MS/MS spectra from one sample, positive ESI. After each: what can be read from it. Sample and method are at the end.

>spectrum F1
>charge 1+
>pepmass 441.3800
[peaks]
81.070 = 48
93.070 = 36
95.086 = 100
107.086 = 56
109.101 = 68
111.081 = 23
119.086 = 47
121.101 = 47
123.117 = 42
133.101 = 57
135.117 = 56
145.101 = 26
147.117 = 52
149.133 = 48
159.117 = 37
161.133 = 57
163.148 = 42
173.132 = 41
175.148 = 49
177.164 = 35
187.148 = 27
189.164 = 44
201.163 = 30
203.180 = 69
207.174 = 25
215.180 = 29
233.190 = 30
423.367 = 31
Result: Formula candidates: C24H49N4O3+ 0.79; C29H49N2O+ 0.10. The first would be C24H48N4O3 as [M+H]+. Assuming C24H49N4O3+: main product ions: 423.367 C24H47N4O2+, 233.190 C16H25O+, 215.180 C16H23+, 207.174 C14H23O+, 203.180 C15H23+, 201.163 C15H21+, 189.164 C14H21+, 187.148 C14H19+, 177.164 C13H21+, 175.148 C13H19+, 173.132 C13H17+, 163.148 C12H19+, 161.133 C12H17+, 159.117 C12H15+, 149.133 C11H17+, 147.117 C11H15+, 145.101 C11H13+, 135.117 C10H15+, 133.101 C10H13+, 123.117 C9H15+, 119.086 C9H11+, 111.081 C7H11O+, 109.101 C8H13+, 107.086 C8H11+, 95.086 C7H11+, 93.070 C7H9+, 81.070 C6H9+. Eluted at 4.7 min.

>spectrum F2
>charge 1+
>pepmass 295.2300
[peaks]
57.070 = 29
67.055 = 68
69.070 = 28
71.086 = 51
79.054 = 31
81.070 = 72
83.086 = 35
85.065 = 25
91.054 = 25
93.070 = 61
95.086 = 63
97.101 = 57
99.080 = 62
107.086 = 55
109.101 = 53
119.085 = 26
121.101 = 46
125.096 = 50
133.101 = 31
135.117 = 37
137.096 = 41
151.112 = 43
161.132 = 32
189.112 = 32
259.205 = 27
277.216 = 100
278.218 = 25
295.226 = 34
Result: By mass alone: 95.086 C7H11+, 93.070 C7H9+, 91.054 C7H7+, 83.086 C6H11+, 81.070 C6H9+, 79.054 C6H7+, 71.086 C5H11+, 69.070 C5H9+, 67.055 C5H7+, 57.070 C4H9+. Eluted at 4.7 min.

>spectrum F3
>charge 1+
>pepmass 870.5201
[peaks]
69.034 = 12 C4H5O+
81.034 = 13 C5H5O+
85.029 = 31 C4H5O2+
87.008 = 5 C3H3O3+
95.086 = 4 C7H11+
97.028 = 24 C5H5O2+
99.044 = 8 C5H7O2+
103.039 = 5 C4H7O3+
105.018 = 19 C3H5O4+
109.029 = 100 C6H5O2+
109.101 = 5 C8H13+
110.032 = 6
111.044 = 5 C6H7O2+
127.039 = 84 C6H7O3+
135.117 = 4 C10H15+
139.039 = 7 C7H7O3+
145.050 = 12 C6H9O4+
159.029 = 4 C6H7O5+
169.050 = 21 C8H9O4+
187.060 = 38 C8H11O5+
229.071 = 11 C10H13O6+
231.050 = 7 C9H11O7+
247.081 = 38 C10H15O7+
413.266 = 23 C26H37O4+
423.362 = 5 C30H47O+
439.359 = 6 C30H47O2+
Result: Ion C45H76NO15+, likely [M+NH4]+ of C45H72O15; structure open. Eluted at 4.7 min.

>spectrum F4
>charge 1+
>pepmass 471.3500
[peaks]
81.070 = 42 C6H9+
93.070 = 26 C7H9+
95.086 = 88 C7H11+
105.070 = 44 C8H9+
107.086 = 57 C8H11+
109.101 = 57 C8H13+
119.086 = 57 C9H11+
121.101 = 66
133.101 = 46 C10H13+
135.117 = 35 C10H15+
145.101 = 53 C11H13+
147.117 = 56 C11H15+
149.133 = 27 C11H17+
159.117 = 68 C12H15+
161.133 = 61 C12H17+
173.133 = 56 C13H17+
175.148 = 83 C13H19+
177.164 = 29 C13H21+
187.148 = 62 C14H19+
189.164 = 29 C14H21+
193.159 = 24 C13H21O+
199.148 = 26 C15H19+
201.164 = 53 C15H21+
205.159 = 100 C14H21O+
215.180 = 42 C16H23+
221.154 = 30 C14H21O2+
435.328 = 27 C30H43O2+ loss of 2 H2O
453.338 = 66 C30H45O3+ loss of H2O
Result: Ion C30H47O4+, likely [M+H]+ of C30H46O4; structure open. Likely class: Prenol lipids. A better scan would help confirm this. Eluted at 4.8 min.
Structure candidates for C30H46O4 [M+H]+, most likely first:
  C=C(C)C1CCC2(C(=O)O)CCC3(C)C(CCC4C5(C)CCC(=O)C(C)(C)C5C(O)CC43C)C12 0.09
  Gypsogenin, CC1(C)CCC2(C(=O)O)CCC3(C)C(=CCC4C5(C)CCC(O)C(C)(C=O)C5CCC43C)C2C1 0.06
  none of these 0.85

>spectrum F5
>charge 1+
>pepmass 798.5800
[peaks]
107.086 = 7 C8H11+
145.100 = 7 C11H13+
147.116 = 4 C11H15+
203.180 = 6 C15H23+
207.138 = 4 C13H19O2+
309.257 = 59 C23H33+
310.260 = 7
319.242 = 5 C24H31+
337.254 = 9 C24H33O+
355.264 = 49 C24H35O2+
356.267 = 7
362.285 = 5 C26H36N+
373.274 = 81 C24H37O3+
374.277 = 23
391.285 = 100 C24H39O4+
392.288 = 22
547.425 = 5
Result: Tentatively 12-Ketolithocholic acid, CC(CCC(=O)O)C1CCC2C3CCC4CC(O)CCC4(C)C3CC(=O)C12C or a related isomer (C24H38O4, [2M+NH4]+). This ion alone may not settle the call. Eluted at 4.8 min.

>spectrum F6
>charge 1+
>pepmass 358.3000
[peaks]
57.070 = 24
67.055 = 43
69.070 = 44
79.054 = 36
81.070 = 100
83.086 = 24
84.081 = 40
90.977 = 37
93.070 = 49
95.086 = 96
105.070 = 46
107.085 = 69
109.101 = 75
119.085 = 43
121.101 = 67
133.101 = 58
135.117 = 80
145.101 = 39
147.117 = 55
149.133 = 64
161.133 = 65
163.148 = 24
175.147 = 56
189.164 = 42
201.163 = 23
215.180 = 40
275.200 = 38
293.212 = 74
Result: By mass alone: 149.133 C11H17+, 147.117 C11H15+, 145.101 C11H13+, 135.117 C10H15+, 133.101 C10H13+, 119.085 C9H11+, 109.101 C8H13+, 105.070 C8H9+, 95.086 C7H11+, 93.070 C7H9+, 84.081 C5H10N+, 83.086 C6H11+, 81.070 C6H9+, 79.054 C6H7+, 69.070 C5H9+, 67.055 C5H7+, 57.070 C4H9+. Eluted at 4.8 min.

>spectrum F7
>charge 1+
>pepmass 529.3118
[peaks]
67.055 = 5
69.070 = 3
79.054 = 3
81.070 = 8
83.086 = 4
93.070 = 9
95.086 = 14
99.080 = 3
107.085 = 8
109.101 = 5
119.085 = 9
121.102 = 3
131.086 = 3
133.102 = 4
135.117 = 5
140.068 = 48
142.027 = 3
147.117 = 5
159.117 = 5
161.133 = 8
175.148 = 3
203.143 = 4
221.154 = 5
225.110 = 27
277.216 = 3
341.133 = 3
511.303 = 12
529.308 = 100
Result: Neutral losses: H2O to 511.303. By mass alone: 161.133 C12H17+, 159.117 C12H15+, 147.117 C11H15+, 135.117 C10H15+, 133.102 C10H13+, 131.086 C10H11+, 119.085 C9H11+, 109.101 C8H13+, 107.085 C8H11+, 95.086 C7H11+, 93.070 C7H9+, 83.086 C6H11+, 81.070 C6H9+, 79.054 C6H7+, 69.070 C5H9+, 67.055 C5H7+. Eluted at 4.8 min.

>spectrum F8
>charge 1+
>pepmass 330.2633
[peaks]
55.055 = 31 C4H7+
67.055 = 56 C5H7+
69.070 = 31 C5H9+
71.086 = 39 C5H11+
79.054 = 36 C6H7+
81.070 = 100 C6H9+
83.086 = 33 C6H11+
93.070 = 77 C7H9+
95.086 = 65 C7H11+
97.065 = 28 C6H9O+
97.101 = 57 C7H13+
99.080 = 35 C6H11O+
107.086 = 51 C8H11+
109.101 = 48 C8H13+
121.101 = 43
125.096 = 49 C8H13O+
133.101 = 31 C10H13+
135.117 = 53 C10H15+
139.112 = 40 C9H15O+
147.117 = 33 C11H15+
149.133 = 39 C11H17+
159.117 = 28 C12H15+
161.133 = 28 C12H17+
189.112 = 55 C9H17O4+
191.106 = 43
195.138 = 40
277.216 = 88 C18H29O2+ loss of 2 H2O + NH3
295.226 = 32 C18H31O3+ loss of H2O + NH3
Result: Ion C18H36NO4+, likely [M+NH4]+ of C18H32O4; structure open. Eluted at 4.8 min.

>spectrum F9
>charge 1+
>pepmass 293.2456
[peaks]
55.055 = 11 C4H7+
67.055 = 69 C5H7+
69.070 = 14 C5H9+
79.055 = 11 C6H7+
81.070 = 100 C6H9+
83.086 = 10 C6H11+
93.070 = 14 C7H9+
95.049 = 14 C6H7O+
95.086 = 93 C7H11+
107.086 = 18 C8H11+
109.101 = 51 C8H13+
119.085 = 9 C9H11+
121.102 = 19
123.117 = 30 C9H15+
131.085 = 10 C10H11+
135.117 = 12 C10H15+
137.132 = 15 C10H17+
145.101 = 9 C11H13+
147.117 = 11 C11H15+
149.096 = 8 C10H13O+
149.133 = 11 C11H17+
151.112 = 21 C10H15O+
163.112 = 10 C11H15O+
173.132 = 16
177.127 = 8 C12H17O+
261.221 = 8 C18H29O+ loss of CH4O
275.200 = 15
293.246 = 16 C19H33O2+ precursor
Result: A weak lead: FA 18:3 methyl ester, C19H32O2, [M+H]+. Eluted at 4.8 min.

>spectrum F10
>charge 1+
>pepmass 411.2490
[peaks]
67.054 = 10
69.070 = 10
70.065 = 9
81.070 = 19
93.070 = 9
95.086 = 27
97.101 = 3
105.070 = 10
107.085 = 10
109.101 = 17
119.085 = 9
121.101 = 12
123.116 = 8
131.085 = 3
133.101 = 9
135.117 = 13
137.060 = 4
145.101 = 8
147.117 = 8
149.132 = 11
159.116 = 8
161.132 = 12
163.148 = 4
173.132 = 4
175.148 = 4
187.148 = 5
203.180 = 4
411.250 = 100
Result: Formula candidates: C21H35N2O6+ 0.20. By mass alone: 163.148 C12H19+, 161.132 C12H17+, 147.117 C11H15+, 135.117 C10H15+, 119.085 C9H11+, 109.101 C8H13+, 107.085 C8H11+, 105.070 C8H9+, 97.101 C7H13+, 95.086 C7H11+, 93.070 C7H9+, 81.070 C6H9+, 70.065 C4H8N+, 69.070 C5H9+, 67.054 C5H7+. Eluted at 4.8 min.

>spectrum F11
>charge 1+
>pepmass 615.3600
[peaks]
146.060 = 27 C9H8NO+
162.055 = 61 C9H8NO2+
190.050 = 41 C10H8NO3+
208.061 = 100 C10H10NO4+
209.064 = 9
355.263 = 31 C24H35O2+
356.267 = 7
Result: Ion formula probably C34H51N2O8+. Likely class: Steroids and steroid derivatives. Eluted at 4.9 min.

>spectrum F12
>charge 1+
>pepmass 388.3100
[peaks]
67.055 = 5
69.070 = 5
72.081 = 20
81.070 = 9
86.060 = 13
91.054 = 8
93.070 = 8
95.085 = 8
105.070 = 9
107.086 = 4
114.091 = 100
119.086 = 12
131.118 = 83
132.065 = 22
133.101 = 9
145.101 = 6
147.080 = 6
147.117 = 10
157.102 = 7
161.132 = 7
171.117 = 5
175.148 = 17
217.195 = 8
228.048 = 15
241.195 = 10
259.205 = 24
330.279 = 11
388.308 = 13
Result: By mass alone: 171.117 C13H15+, 161.132 C12H17+, 157.102 C12H13+, 147.117 C11H15+, 145.101 C11H13+, 133.101 C10H13+, 132.065 C5H10NO3+, 119.086 C9H11+, 105.070 C8H9+, 95.085 C7H11+, 93.070 C7H9+, 91.054 C7H7+, 86.060 C4H8NO+, 81.070 C6H9+, 72.081 C4H10N+. Eluted at 4.9 min.

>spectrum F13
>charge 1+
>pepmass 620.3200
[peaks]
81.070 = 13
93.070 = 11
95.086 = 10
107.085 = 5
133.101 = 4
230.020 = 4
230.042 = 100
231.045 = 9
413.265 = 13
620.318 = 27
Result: Formula candidates: C29H51NO11P+ 0.19. By mass alone: 95.086 C7H11+, 93.070 C7H9+, 81.070 C6H9+. Eluted at 4.9 min.

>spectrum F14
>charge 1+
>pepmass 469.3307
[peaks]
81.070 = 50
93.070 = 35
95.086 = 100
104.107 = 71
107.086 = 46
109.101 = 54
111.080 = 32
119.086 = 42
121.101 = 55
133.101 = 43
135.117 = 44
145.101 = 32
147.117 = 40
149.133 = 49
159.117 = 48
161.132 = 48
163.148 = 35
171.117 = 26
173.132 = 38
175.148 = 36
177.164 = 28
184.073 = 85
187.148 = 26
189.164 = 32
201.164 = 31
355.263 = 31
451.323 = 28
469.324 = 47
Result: Neutral losses: H2O to 451.323. By mass alone: 171.117 C13H15+, 163.148 C12H19+, 161.132 C12H17+, 159.117 C12H15+, 149.133 C11H17+, 147.117 C11H15+, 145.101 C11H13+, 135.117 C10H15+, 133.101 C10H13+, 119.086 C9H11+, 109.101 C8H13+, 107.086 C8H11+, 104.107 C5H14NO+, 95.086 C7H11+, 93.070 C7H9+, 81.070 C6H9+. Eluted at 4.9 min.

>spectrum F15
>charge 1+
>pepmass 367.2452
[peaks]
55.055 = 2 C4H7+
59.061 = 2
67.055 = 5 C5H7+
69.070 = 3 C5H9+
71.086 = 3 C5H11+
72.081 = 2
81.070 = 5 C6H9+
83.086 = 4 C6H11+
93.070 = 3 C7H9+
95.085 = 6 C7H11+
99.080 = 2 C6H11O+
107.086 = 5 C8H11+
109.101 = 2 C8H13+
119.086 = 2 C9H11+
121.101 = 2
131.085 = 2 C10H11+
133.101 = 2 C10H13+
135.117 = 2 C10H15+
140.031 = 2
145.102 = 2 C11H13+
147.116 = 2 C11H15+
149.133 = 2 C11H17+
159.117 = 2 C12H15+
293.209 = 2
321.244 = 2
349.236 = 2 C19H34NaO4+ loss of H2O
350.304 = 3
367.245 = 100 C19H36NaO5+ precursor
Result: Ion formula probably C19H36NaO5+. Eluted at 4.9 min.

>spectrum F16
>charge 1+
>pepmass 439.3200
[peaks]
69.070 = 17 C5H9+
71.086 = 15 C5H11+
81.070 = 36 C6H9+
93.070 = 22 C7H9+
95.086 = 68 C7H11+
105.070 = 17 C8H9+
107.086 = 36 C8H11+
109.101 = 53 C8H13+
119.086 = 29 C9H11+
121.101 = 51
123.117 = 17 C9H15+
133.101 = 39 C10H13+
135.117 = 36 C10H15+
145.101 = 22 C11H13+
147.117 = 31 C11H15+
149.133 = 30 C11H17+
159.117 = 20 C12H15+
161.133 = 29 C12H17+
163.148 = 18 C12H19+
173.133 = 20 C13H17+
175.148 = 35 C13H19+
177.164 = 52 C13H21+
187.148 = 20 C14H19+
189.164 = 35 C14H21+
191.179 = 20 C14H23+
201.164 = 17 C15H21+
203.180 = 30 C15H23+
299.258 = 100 C18H35O3+
Result: Ion formula probably C29H43O3+. Eluted at 4.9 min.

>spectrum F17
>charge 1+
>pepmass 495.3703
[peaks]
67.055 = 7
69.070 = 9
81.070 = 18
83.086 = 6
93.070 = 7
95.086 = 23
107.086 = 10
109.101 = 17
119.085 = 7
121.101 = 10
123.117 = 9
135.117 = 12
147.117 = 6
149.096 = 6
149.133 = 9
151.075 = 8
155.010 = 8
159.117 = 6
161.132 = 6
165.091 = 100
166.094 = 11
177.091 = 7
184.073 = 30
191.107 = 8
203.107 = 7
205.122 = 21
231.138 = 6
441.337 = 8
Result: By mass alone: 161.132 C12H17+, 159.117 C12H15+, 149.133 C11H17+, 147.117 C11H15+, 135.117 C10H15+, 123.117 C9H15+, 119.085 C9H11+, 109.101 C8H13+, 107.086 C8H11+, 95.086 C7H11+, 93.070 C7H9+, 83.086 C6H11+, 81.070 C6H9+, 69.070 C5H9+, 67.055 C5H7+. Eluted at 4.9 min.

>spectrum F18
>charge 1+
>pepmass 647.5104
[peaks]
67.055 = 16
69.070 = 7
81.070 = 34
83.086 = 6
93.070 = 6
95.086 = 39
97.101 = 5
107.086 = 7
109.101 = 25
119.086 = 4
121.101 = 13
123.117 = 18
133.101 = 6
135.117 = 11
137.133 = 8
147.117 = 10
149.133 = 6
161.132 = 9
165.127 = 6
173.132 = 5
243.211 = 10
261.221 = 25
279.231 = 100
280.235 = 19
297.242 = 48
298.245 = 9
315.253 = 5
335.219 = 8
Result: By mass alone: 161.132 C12H17+, 149.133 C11H17+, 147.117 C11H15+, 137.133 C10H17+, 135.117 C10H15+, 133.101 C10H13+, 123.117 C9H15+, 109.101 C8H13+, 107.086 C8H11+, 97.101 C7H13+, 95.086 C7H11+, 93.070 C7H9+, 83.086 C6H11+, 81.070 C6H9+, 69.070 C5H9+, 67.055 C5H7+. Eluted at 4.9 min.

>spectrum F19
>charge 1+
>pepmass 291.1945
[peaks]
57.034 = 21 C3H5O+
57.070 = 15 C4H9+
67.055 = 18 C5H7+
69.070 = 12 C5H9+
71.086 = 18 C5H11+
81.070 = 29 C6H9+
85.065 = 15 C5H9O+
91.054 = 12 C7H7+
93.070 = 21 C7H9+
95.086 = 24 C7H11+
99.080 = 16 C6H11O+
105.070 = 16 C8H9+
107.049 = 13 C7H7O+
107.086 = 20 C8H11+
109.065 = 19 C7H9O+
109.101 = 16 C8H13+
119.086 = 20 C9H11+
131.086 = 16 C10H11+
135.080 = 13 C9H11O+
145.101 = 12 C11H13+
157.101 = 12 C12H13+
193.122 = 13 C12H17O2+ loss of C6H10O
202.032 = 49
245.190 = 12 C17H25O+ loss of CH2O2
258.058 = 53
259.062 = 18
273.184 = 28 C18H25O2+ loss of H2O
291.195 = 100 C18H27O3+ precursor
Result: Ion formula probably C18H27O3+. Eluted at 4.9 min.

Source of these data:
Organism: Mus musculus
Instrument: Q Exactive
Preparation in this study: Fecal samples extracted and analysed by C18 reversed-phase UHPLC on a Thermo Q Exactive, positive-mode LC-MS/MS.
Treatment: control (no sleep disruption)
Latitude and longitude as deposited: 42.06 N, 87.67 W
Material: feces
Medium: regular chow diet
Strain: C57BL/6N
Method: C18 RP UHPLC, Q Exactive, positive mode
Time: day 2 of sleep disruption
Title: ONR MouseStudy
Accession: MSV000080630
